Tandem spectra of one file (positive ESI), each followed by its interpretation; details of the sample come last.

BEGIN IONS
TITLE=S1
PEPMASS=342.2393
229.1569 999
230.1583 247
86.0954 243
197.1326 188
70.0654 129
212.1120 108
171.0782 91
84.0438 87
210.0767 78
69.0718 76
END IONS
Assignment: Tentatively diprotin A, CCC(C)C(N)C(=O)N1CCCC1C(=O)NC(C(=O)O)C(C)CC or a related isomer (C17H31N3O4, [M+H]+). Likely class: Carboxylic acids and derivatives. Confidence 0.58. Observed at 148 s.
Assigned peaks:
197.1326 = C15H17+
171.0782 = C7H11N2O3+
86.0954 = C5H12N+
84.0438 = C4H6NO+
70.0654 = C4H8N+
Chance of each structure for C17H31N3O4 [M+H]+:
diprotin A, CCC(C)C(N)C(=O)N1CCCC1C(=O)NC(C(=O)O)C(C)CC, p=32%
Ile-Pro-Leu, CCC(C)C(N)C(=O)N1CCCC1C(=O)NC(CC(C)C)C(=O)O, p=6%
Leu-Pro-Ile, CCC(C)C(NC(=O)C1CCCN1C(=O)C(N)CC(C)C)C(=O)O, p=3%
not listed, p=59%

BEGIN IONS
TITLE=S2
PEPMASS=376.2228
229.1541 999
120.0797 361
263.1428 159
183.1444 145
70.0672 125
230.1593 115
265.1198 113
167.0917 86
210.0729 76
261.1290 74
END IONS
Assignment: Best ion formula, uncertain: C20H30N3O4+. Confidence 0.58. Observed at 163 s.
Assigned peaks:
263.1428 = C19H19O+
261.1290 = C19H17O+
229.1541 = C11H21N2O3+
120.0797 = C8H10N+
Chance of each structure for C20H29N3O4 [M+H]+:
Phe-Pro-Ile, CCC(C)C(NC(=O)C1CCCN1C(=O)C(N)Cc1ccccc1)C(=O)O, p=38%
CC(C)C(NC(=O)C1CCN(C(=O)C(N)Cc2ccccc2)CC1)C(=O)O, p=8%
not listed, p=54%

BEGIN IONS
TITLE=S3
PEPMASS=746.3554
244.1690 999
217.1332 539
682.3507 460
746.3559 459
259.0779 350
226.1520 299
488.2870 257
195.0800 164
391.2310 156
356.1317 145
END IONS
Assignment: C35H52N7O9S+; most likely C35H51N7O9S as [M+H]+. No structure assigned. Likely class: Polypeptides. Confidence 0.83. Observed at 140 s.
Assigned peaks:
746.3559 = precursor
244.1690 = C16H22NO+
226.1520 = C6H20N5O4+
217.1332 = C13H17N2O+
Chance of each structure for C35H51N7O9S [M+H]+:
CS(=O)CCC(NC(=O)C1CCC(=O)N1)C(=O)N1CCCC1C(=O)NC(Cc1ccccc1)C(=O)N1CCCC1C(=O)NC(CCCCN)C(=O)O (in silico), p=19%
not listed, p=81%

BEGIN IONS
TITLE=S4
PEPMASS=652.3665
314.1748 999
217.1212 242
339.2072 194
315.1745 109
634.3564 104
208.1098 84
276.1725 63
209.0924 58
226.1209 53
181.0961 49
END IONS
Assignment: C30H50N7O9+; most likely C30H49N7O9 as [M+H]+. No structure assigned. Likely class: Polypeptides. Confidence 0.87. Observed at 144 s.
Assigned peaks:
634.3564 = C30H48N7O8+ (H2O lost)
209.0924 = C10H13N2O3+
181.0961 = C9H13N2O2+
Chance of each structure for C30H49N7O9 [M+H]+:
CC(C)CC(NC(=O)C1CCCN1C(=O)C(N)CCC(N)=O)C(=O)N1CCCC1C(=O)N1CCCC1C(=O)NC(C(=O)O)C(C)O (in silico), p=13%
not listed, p=87%

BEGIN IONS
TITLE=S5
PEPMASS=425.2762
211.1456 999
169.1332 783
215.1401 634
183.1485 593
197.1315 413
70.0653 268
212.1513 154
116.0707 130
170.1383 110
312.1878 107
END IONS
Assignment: C21H37N4O5+; most likely C21H36N4O5 as [M+H]+. No structure assigned. This scan alone may not settle the call. Confidence 0.91. Observed at 150 s.
Assigned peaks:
215.1401 = C10H19N2O3+
197.1315 = C15H17+
183.1485 = C10H19N2O+
169.1332 = C9H17N2O+
116.0707 = C5H10NO2+
70.0653 = C4H8N+
Chance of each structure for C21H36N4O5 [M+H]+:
CC(C)CC(N)C(=O)N1CCCC1C(=O)NC(C(=O)N1CCCC1C(=O)O)C(C)C (in silico), p=13%
CCC(C)C(N)C(=O)N1CCCC1C(=O)NC(C(=O)N1CCCC1C(=O)O)C(C)C (in silico), p=4%
not listed, p=83%

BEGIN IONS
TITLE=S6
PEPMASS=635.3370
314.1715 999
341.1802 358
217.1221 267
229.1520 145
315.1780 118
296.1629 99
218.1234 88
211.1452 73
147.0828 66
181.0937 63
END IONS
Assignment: Best ion formula, uncertain: C30H47N6O9+. This scan alone may not settle the call. Confidence 0.71. Observed at 145 s.
Assigned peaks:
229.1520 = C11H21N2O3+
211.1452 = C11H19N2O2+
181.0937 = C4H13N4O4+

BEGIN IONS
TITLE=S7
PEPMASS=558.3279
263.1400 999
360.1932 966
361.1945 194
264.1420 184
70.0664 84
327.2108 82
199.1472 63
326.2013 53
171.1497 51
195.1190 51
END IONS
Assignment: [M+H]+ of C29H43N5O6; probably CC(C)C(N)C(=O)NC(C(=O)N1CCCC1C(=O)N1CCCC1C(=O)NC(Cc1ccccc1)C(=O)O)C(C)C or a near isomer. Likely class: Polypeptides. Confidence 0.76. Observed at 163 s.
Assigned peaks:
360.1932 = C19H26N3O4+
199.1472 = C15H19+
195.1190 = C15H15+
171.1497 = C9H19N2O+
70.0664 = C4H8N+
Chance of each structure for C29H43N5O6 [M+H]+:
CC(C)C(N)C(=O)NC(C(=O)N1CCCC1C(=O)N1CCCC1C(=O)NC(Cc1ccccc1)C(=O)O)C(C)C, p=76%
not listed, p=24%

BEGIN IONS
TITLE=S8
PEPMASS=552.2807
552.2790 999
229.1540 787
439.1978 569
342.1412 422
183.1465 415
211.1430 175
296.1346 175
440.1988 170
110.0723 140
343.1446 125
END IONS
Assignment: C27H39N5NaO6+; most likely C27H39N5O6 as [M+Na]+. No structure assigned. Another ion of the same compound would help confirm this. Confidence 0.75. Observed at 176 s.
Assigned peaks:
552.2790 = precursor
183.1465 = C8H20N2NaO+
110.0723 = C5H8N3+

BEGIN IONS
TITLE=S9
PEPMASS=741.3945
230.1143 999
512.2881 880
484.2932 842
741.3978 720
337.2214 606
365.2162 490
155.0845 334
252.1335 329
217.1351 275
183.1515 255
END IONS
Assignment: Tentatively CCC(C)C(NC(=O)C1CCCN1C(=O)CNC(=O)C1CCCN1C(=O)C(N)Cc1ccccc1)C(=O)N1CCCC1C(=O)NC(CC(N)=O)C(=O)O or a related isomer (C36H52N8O9, [M+H]+). Confidence 0.53. Observed at 165 s.
Assigned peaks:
741.3978 = precursor
252.1335 = C12H18N3O3+
217.1351 = C13H17N2O+
155.0845 = C12H11+
Chance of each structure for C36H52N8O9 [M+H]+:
CCC(C)C(NC(=O)C1CCCN1C(=O)CNC(=O)C1CCCN1C(=O)C(N)Cc1ccccc1)C(=O)N1CCCC1C(=O)NC(CC(N)=O)C(=O)O, p=53%
CC(C)CC(NC(=O)C1CCCN1C(=O)CNC(=O)C1CCCN1C(=O)C(N)Cc1ccccc1)C(=O)N1CCCC1C(=O)NC(CC(N)=O)C(=O)O (in silico), p=3%
not listed, p=44%

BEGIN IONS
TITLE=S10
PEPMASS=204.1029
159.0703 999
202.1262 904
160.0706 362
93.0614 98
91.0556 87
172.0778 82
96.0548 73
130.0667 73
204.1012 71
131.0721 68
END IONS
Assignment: Best ion formula, uncertain: C12H14NO2+. This scan alone may not settle the call. Some main peaks are unassigned, so the spectrum may be mixed. Observed at 172 s.

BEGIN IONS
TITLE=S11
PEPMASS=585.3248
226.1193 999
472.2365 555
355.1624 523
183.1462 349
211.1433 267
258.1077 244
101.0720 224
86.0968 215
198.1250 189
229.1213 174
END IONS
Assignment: Best ion formula, uncertain: C26H45N6O9+. Confidence 0.58. Observed at 138 s.
Assigned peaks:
472.2365 = C20H34N5O8+
355.1624 = C15H23N4O6+
258.1077 = C10H16N3O5+
226.1193 = C10H16N3O3+
211.1433 = C11H19N2O2+
101.0720 = C4H9N2O+
86.0968 = C5H12N+

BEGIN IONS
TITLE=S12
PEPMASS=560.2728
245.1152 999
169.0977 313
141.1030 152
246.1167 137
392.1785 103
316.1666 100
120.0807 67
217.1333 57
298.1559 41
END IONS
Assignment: [M+H]+ of C27H37N5O8; probably CC(N)C(=O)N1CCCC1C(=O)NC(Cc1ccccc1)C(=O)N1CCCC1C(=O)NC(CCC(=O)O)C(=O)O or a near isomer. Likely class: Polypeptides. Confidence 0.78. Observed at 144 s.
Assigned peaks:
217.1333 = C13H17N2O+
169.0977 = C8H13N2O2+
141.1030 = C7H13N2O+
120.0807 = C8H10N+
Chance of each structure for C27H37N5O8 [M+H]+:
CC(N)C(=O)N1CCCC1C(=O)NC(Cc1ccccc1)C(=O)N1CCCC1C(=O)NC(CCC(=O)O)C(=O)O, p=78%
not listed, p=22%

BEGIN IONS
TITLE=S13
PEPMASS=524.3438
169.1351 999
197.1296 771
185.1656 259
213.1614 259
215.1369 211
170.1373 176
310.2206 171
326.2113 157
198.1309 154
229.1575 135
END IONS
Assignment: C26H46N5O6+; most likely C26H45N5O6 as [M+H]+. No structure assigned. Likely class: Polypeptides. This scan alone may not settle the call. Confidence 0.83. Observed at 159 s.
Assigned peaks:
229.1575 = C16H21O+
197.1296 = C10H17N2O2+
185.1656 = C10H21N2O+
169.1351 = C9H17N2O+
Chance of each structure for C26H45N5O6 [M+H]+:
CC(C)CC(NC(=O)C(N)C(C)C)C(=O)N1CCCC1C(=O)NC(C(=O)N1CCCC1C(=O)O)C(C)C, p=48%
CCC(C)C(NC(=O)C(N)C(C)C)C(=O)N1CCCC1C(=O)NC(C(=O)N1CCCC1C(=O)O)C(C)C (in silico), p=3%
not listed, p=49%

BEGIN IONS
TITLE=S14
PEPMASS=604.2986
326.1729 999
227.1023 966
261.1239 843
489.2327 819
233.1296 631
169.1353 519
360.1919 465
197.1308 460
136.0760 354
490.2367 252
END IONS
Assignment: C29H42N5O9+; most likely C29H41N5O9 as [M+H]+. No structure assigned. This scan alone may not settle the call. Confidence 0.78. Observed at 138 s.
Assigned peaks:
489.2327 = C24H33N4O7+
261.1239 = C14H17N2O3+
227.1023 = C10H15N2O4+
197.1308 = C15H17+
169.1353 = C9H17N2O+
136.0760 = C8H10NO+
Chance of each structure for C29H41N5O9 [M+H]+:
beta-casochemotide-1, CC(C)C(NC(=O)C1CCCN1C(=O)C(N)Cc1ccc(O)cc1)C(=O)NC(CCC(=O)O)C(=O)N1CCCC1C(=O)O, p=33%
not listed, p=67%

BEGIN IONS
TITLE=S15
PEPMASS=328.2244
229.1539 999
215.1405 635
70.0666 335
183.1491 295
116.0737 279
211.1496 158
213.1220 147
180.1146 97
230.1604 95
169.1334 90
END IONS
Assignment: C16H30N3O4+; most likely C16H29N3O4 as [M+H]+. No structure assigned. Confidence 0.95. Observed at 134 s.
Assigned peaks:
229.1539 = C11H21N2O3+ (C5H9NO lost)
213.1220 = C10H17N2O3+
183.1491 = C10H19N2O+
169.1334 = C9H17N2O+
70.0666 = C4H8N+
Chance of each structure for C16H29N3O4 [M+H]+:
Diprotin B, CC(C)CC(NC(=O)C1CCCN1C(=O)C(N)C(C)C)C(=O)O, p=14%
CCC(C)C(NC(=O)C1CCCN1C(=O)C(N)C(C)C)C(=O)O, p=10%
not listed, p=76%

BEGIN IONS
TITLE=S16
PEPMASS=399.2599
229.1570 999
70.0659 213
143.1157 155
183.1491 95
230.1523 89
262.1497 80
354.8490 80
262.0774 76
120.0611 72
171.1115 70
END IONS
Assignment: Best ion formula, uncertain: C19H35N4O5+. Confidence 0.65. Observed at 142 s.
Assigned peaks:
230.1523 = C10H20N3O3+
183.1491 = C10H19N2O+
171.1115 = C8H15N2O2+
70.0659 = C4H8N+
Chance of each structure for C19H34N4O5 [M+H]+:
CCC(C)C(NC(=O)C1CCCN1C(=O)C(NC(=O)C(C)N)C(C)C)C(=O)O, p=15%
CCC(C)C(NC(=O)C1CCCN1C(=O)C(CC(C)C)NC(=O)CN)C(=O)O (in silico), p=3%
not listed, p=82%

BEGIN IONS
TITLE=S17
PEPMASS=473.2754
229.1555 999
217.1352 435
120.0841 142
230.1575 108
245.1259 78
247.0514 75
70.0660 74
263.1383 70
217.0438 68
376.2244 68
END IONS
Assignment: C25H37N4O5+; most likely C25H36N4O5 as [M+H]+. No structure assigned. Likely class: Polypeptides. This scan alone may not settle the call. Confidence 0.86. Observed at 172 s.
Assigned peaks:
376.2244 = C20H30N3O4+ (C5H7NO lost)
263.1383 = C14H19N2O3+
229.1555 = C11H21N2O3+
217.1352 = C13H17N2O+
70.0660 = C4H8N+
Chance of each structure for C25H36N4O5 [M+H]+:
CCC(C)C(NC(=O)C1CCCN1C(=O)C(Cc1ccccc1)NC(=O)C1CCCN1)C(=O)O (in silico), p=15%
CC(C)CC(NC(=O)C1CCCN1C(=O)C(Cc1ccccc1)NC(=O)C1CCCN1)C(=O)O (in silico), p=3%
not listed, p=82%

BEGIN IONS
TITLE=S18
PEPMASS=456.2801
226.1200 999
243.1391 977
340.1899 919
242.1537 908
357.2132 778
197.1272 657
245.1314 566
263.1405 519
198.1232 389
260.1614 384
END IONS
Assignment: C21H38N5O6+; most likely C21H37N5O6 as [M+H]+. No structure assigned. Confidence 0.80. Observed at 145 s.
Assigned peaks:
357.2132 = C16H29N4O5+ (C5H9NO lost)
243.1391 = C16H19O2+
242.1537 = C16H20NO+
198.1232 = C9H16N3O2+
197.1272 = C10H17N2O2+
Chance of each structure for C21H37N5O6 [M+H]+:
CC(C)CC(NC(=O)C(CCC(N)=O)NC(=O)C1CCCN1C(=O)C(N)C(C)C)C(=O)O (in silico), p=7%
CCC(C)C(NC(=O)C(CCC(N)=O)NC(=O)C1CCCN1C(=O)C(N)C(C)C)C(=O)O (in silico), p=4%
not listed, p=89%

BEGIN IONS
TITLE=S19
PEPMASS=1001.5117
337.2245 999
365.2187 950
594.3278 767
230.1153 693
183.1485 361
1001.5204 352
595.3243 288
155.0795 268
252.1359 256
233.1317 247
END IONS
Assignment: Tentatively CCC(C)C(NC(=O)C1CCCN1C(=O)CNC(=O)C1CCCN1C(=O)C(Cc1ccccc1)NC(=O)C1CCCN1C(=O)C(N)Cc1ccc(O)cc1)C(=O)N1CCCC1C(=O)NC(CC(N)=O)C(=O)O or a related isomer (C50H68N10O12, [M+H]+). Likely class: Carboxylic acids and derivatives. Confidence 0.51. Observed at 175 s.
Assigned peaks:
1001.5204 = precursor
233.1317 = C18H17+
183.1485 = C10H19N2O+
Chance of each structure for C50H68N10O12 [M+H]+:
CCC(C)C(NC(=O)C1CCCN1C(=O)CNC(=O)C1CCCN1C(=O)C(Cc1ccccc1)NC(=O)C1CCCN1C(=O)C(N)Cc1ccc(O)cc1)C(=O)N1CCCC1C(=O)NC(CC(N)=O)C(=O)O, p=38%
not listed, p=62%

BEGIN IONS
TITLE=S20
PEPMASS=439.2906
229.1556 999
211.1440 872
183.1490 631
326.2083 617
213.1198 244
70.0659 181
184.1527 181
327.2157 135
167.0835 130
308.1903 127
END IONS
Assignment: Best ion formula, uncertain: C22H39N4O5+. Confidence 0.58. Observed at 144 s.
Assigned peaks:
229.1556 = C11H21N2O3+
213.1198 = C5H17N4O5+
211.1440 = C11H19N2O2+
183.1490 = C10H19N2O+
167.0835 = C13H11+
70.0659 = C4H8N+
Chance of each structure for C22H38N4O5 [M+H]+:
CC(C)CC(N)C(=O)N1CCCC1C(=O)N1CCCC1C(=O)NC(CC(C)C)C(=O)O, p=6%
CCC(C)C(N)C(=O)N1CCCC1C(=O)N1CCCC1C(=O)NC(C(=O)O)C(C)CC (in silico), p=4%
CCC(C)C(NC(=O)C1CCCN1C(=O)C1CCCN1C(=O)C(N)CC(C)C)C(=O)O (in silico), p=3%
not listed, p=87%

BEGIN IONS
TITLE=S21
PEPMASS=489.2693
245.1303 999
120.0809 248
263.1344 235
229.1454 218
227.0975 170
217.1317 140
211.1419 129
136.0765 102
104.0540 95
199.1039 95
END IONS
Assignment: Tentatively CC(C)CC(N)C(=O)N1CCCC1C(=O)NC(Cc1ccc(O)cc1)C(=O)N1CCCC1C(=O)O or a related isomer (C25H36N4O6, [M+H]+). Likely class: Polypeptides. This scan alone may not settle the call. Confidence 0.51. Observed at 155 s.
Assigned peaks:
263.1344 = C9H19N4O5+
227.0975 = C5H15N4O6+
199.1039 = C4H15N4O5+
136.0765 = C8H10NO+
120.0809 = C8H10N+
Chance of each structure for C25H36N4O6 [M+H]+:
CC(C)CC(N)C(=O)N1CCCC1C(=O)NC(Cc1ccc(O)cc1)C(=O)N1CCCC1C(=O)O, p=27%
CCC(C)C(N)C(=O)N1CCCC1C(=O)NC(Cc1ccc(O)cc1)C(=O)N1CCCC1C(=O)O (in silico), p=4%
not listed, p=69%

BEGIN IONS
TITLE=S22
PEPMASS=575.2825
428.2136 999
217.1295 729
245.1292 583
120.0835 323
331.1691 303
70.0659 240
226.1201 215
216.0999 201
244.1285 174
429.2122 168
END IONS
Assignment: [M+H]+ of C27H38N6O8; probably NC(=O)CCC(NC(=O)C1CCCN1C(=O)C1CCCN1C(=O)C(N)Cc1ccccc1)C(=O)NC(CO)C(=O)O or a near isomer. Likely class: Polypeptides. Confidence 0.71. Observed at 132 s.
Assigned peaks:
245.1292 = C14H17N2O2+
244.1285 = C10H18N3O4+
217.1295 = C8H17N4O3+
70.0659 = C4H8N+
Chance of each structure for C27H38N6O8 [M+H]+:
NC(=O)CCC(NC(=O)C1CCCN1C(=O)C1CCCN1C(=O)C(N)Cc1ccccc1)C(=O)NC(CO)C(=O)O, p=71%
not listed, p=29%

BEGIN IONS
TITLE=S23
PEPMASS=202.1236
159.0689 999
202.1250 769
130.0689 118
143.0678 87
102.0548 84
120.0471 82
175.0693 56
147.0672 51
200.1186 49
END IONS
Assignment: Tentatively 2-butyl-1H-quinolin-4-one, CCCCc1cc(=O)c2ccccc2[nH]1 (C13H15NO, [M+H]+). Likely class: Quinolines and derivatives. This scan alone may not settle the call. Confidence 0.69. Observed at 174 s.
Chance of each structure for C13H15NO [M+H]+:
2-butyl-1H-quinolin-4-one, CCCCc1cc(=O)c2ccccc2[nH]1, p=69%
2-(2-methylpropyl)-1H-quinolin-4-one, CC(C)Cc1cc(=O)c2ccccc2[nH]1, p=3%
not listed, p=28%

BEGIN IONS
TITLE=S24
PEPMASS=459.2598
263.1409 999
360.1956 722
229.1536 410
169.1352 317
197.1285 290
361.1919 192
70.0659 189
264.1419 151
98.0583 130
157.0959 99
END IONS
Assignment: C24H35N4O5+; most likely C24H34N4O5 as [M+H]+. No structure assigned. Confidence 0.83. Observed at 151 s.
Assigned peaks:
361.1919 = C23H25N2O2+ (CH10N2O3 lost)
229.1536 = C11H21N2O3+
197.1285 = C10H17N2O2+
169.1352 = C9H17N2O+
157.0959 = C7H13N2O2+
70.0659 = C4H8N+
Chance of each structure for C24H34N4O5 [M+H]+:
CC(C)C(N)C(=O)N1CCCC1C(=O)N1CCCC1C(=O)NC(Cc1ccccc1)C(=O)O (in silico), p=11%
CC(C)C(NC(=O)C1CCCN1)C(=O)N1CCCC1C(=O)NC(Cc1ccccc1)C(=O)O (in silico), p=4%
CC(C)C(N)C(=O)N1CCCC1C(=O)NC(Cc1ccccc1)C(=O)N1CCCC1C(=O)O (in silico), p=3%
not listed, p=82%

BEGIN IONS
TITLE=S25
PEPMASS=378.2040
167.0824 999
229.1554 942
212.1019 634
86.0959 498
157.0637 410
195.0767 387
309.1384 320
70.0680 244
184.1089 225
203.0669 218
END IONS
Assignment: Reads as magnesium adduct ion (MgC18H30N2O5+). Confidence 0.60. Observed at 156 s.

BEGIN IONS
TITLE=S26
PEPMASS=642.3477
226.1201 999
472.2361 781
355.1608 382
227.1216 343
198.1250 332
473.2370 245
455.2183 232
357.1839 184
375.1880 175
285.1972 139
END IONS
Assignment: Best ion formula, uncertain: C28H48N7O10+. This scan alone may not settle the call. Confidence 0.79. Observed at 146 s.
Assigned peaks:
285.1972 = C18H25N2O+

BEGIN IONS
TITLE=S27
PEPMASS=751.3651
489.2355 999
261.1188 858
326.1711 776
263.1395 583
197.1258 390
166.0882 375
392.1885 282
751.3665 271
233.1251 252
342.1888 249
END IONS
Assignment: Tentatively CC(C)C(NC(=O)C1CCCN1C(=O)C(N)Cc1ccc(O)cc1)C(=O)NC(CCC(=O)O)C(=O)N1CCCC1C(=O)NC(Cc1ccccc1)C(=O)O or a related isomer (C38H50N6O10, [M+H]+). This scan alone may not settle the call. Confidence 0.62. Observed at 172 s.
Assigned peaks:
751.3665 = precursor
263.1395 = C14H19N2O3+
261.1188 = C9H17N4O5+
233.1251 = C8H17N4O4+
197.1258 = C5H17N4O4+
Chance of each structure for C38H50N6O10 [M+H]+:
CC(C)C(NC(=O)C1CCCN1C(=O)C(N)Cc1ccc(O)cc1)C(=O)NC(CCC(=O)O)C(=O)N1CCCC1C(=O)NC(Cc1ccccc1)C(=O)O, p=62%
not listed, p=38%

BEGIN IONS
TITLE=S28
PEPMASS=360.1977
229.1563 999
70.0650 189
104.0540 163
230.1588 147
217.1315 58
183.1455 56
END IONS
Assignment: C16H30N3O4S+; most likely C16H29N3O4S as [M+H]+. No structure assigned. This scan alone may not settle the call. Confidence 0.72. Observed at 142 s.
Assigned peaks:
229.1563 = C11H21N2O3+
217.1315 = C13H17N2O+
104.0540 = C4H10NS+
70.0650 = C4H8N+
Chance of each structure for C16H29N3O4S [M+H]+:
Met-Pro-Leu, CSCCC(N)C(=O)N1CCCC1C(=O)NC(CC(C)C)C(=O)O, p=14%
Met-Pro-Ile, CCC(C)C(NC(=O)C1CCCN1C(=O)C(N)CCSC)C(=O)O, p=12%
not listed, p=74%

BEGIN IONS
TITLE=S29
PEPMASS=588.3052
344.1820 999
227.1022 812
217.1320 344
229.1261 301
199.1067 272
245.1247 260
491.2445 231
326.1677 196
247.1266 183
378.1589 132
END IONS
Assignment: Best ion formula, uncertain: C29H42N5O8+. Confidence 0.65. Observed at 164 s.
Assigned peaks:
247.1266 = C10H19N2O5+
245.1247 = C9H17N4O4+
227.1022 = C10H15N2O4+
199.1067 = C9H15N2O3+
Chance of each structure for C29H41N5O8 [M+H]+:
CC(C)C(NC(=O)C(CCC(=O)O)NC(=O)C1CCCN1C(=O)C1CCCN1C(=O)C(N)Cc1ccccc1)C(=O)O (in silico), p=20%
not listed, p=80%

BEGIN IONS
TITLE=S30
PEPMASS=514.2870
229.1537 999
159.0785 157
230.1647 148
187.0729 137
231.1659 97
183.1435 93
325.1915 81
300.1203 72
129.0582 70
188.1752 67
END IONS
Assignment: C23H40N5O8+; most likely C23H39N5O8 as [M+H]+. No structure assigned. This scan alone may not settle the call. Confidence 0.90. Observed at 148 s.
Assigned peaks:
325.1915 = C20H25N2O2+
300.1203 = C12H18N3O6+
230.1647 = C14H20N3+
229.1537 = C11H21N2O3+
188.1752 = C9H22N3O+
187.0729 = C7H11N2O4+

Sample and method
Species: Pseudomonas aeruginosa
MS platform: microTOF LC
Strain: PA14
Genotype: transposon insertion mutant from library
Extract: ethyl acetate/methanol
Study: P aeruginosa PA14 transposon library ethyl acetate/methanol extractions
